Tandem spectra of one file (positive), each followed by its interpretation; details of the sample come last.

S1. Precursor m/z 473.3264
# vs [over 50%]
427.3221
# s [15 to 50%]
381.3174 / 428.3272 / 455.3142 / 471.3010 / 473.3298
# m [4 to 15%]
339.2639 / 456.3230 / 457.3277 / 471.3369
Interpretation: Likely formula C29H44O5 ([M+H]+, ion C29H45O5+). It comes off at 6.2 min.

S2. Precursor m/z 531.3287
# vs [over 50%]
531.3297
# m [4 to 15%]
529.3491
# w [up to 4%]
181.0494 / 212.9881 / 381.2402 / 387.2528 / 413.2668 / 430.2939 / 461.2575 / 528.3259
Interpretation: Ion formula probably C29H48NaO7+. It comes off at 6.3 min.

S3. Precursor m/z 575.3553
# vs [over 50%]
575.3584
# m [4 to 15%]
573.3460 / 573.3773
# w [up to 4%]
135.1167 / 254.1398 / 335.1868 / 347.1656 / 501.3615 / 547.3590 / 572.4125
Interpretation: Precursor loses CO to 547.3590. By mass alone: 135.1167 C10H15+. Formula: undetermined. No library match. It comes off at 6.3 min.
